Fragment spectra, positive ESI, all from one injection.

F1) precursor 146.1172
mz:72.081 height:13 ion:C4H10N+ (loss of C3H6O2), mz:84.045 height:5 ion:C4H6NO+ (loss of C3H10O), mz:84.081 height:17 ion:C5H10N+ (loss of C2H6O2), mz:84.959 height:9, mz:85.085 height:3, mz:86.096 height:16 ion:C5H12N+ (loss of C2H4O2), mz:87.044 height:100 ion:C4H7O2+ (loss of C3H9N), mz:88.047 height:6, mz:112.022 height:3, mz:112.113 height:8, mz:113.029 height:7, mz:144.047 height:4, mz:144.101 height:12, mz:146.117 height:48 ion:C7H16NO2+ (precursor).
Call: [M]+ of C7H16NO2; best candidate, uncertain: Acetylcholine, CC(=O)OCC[N+](C)(C)C. Retention time: 0.2 min.
Structure candidates for C7H16NO2 [M]+, most likely first: Acetylcholine, CC(=O)OCC[N+](C)(C)C: 56%; Deoxycarnitine, C[N+](C)(C)CCCC(=O)O: 9%; something else: 35%

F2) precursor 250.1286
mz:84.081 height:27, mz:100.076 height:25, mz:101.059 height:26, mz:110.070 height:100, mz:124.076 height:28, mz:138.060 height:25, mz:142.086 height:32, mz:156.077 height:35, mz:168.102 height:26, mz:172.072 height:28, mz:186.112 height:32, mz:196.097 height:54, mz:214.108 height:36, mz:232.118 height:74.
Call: Ion formula C10H20NO6+; adduct and structure open. A better scan would help confirm this. Retention time: 0.3 min.

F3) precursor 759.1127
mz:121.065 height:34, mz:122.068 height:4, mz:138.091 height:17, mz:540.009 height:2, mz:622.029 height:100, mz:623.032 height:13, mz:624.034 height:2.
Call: Low-mass fragments fit 138.091 C8H12NO+, 121.065 C8H9O+. No confident formula. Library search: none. Retention time: 0.4 min.

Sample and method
Source: Acinonyx jubatus
MS platform: maXis
Preparation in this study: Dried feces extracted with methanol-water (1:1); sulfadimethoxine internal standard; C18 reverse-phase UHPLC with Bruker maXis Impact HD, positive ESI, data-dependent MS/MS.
Sample metadata: health: unhealthy; material: feces; method: C18 positive ESI maXis; treatment: original diet (Special Beef)
Project: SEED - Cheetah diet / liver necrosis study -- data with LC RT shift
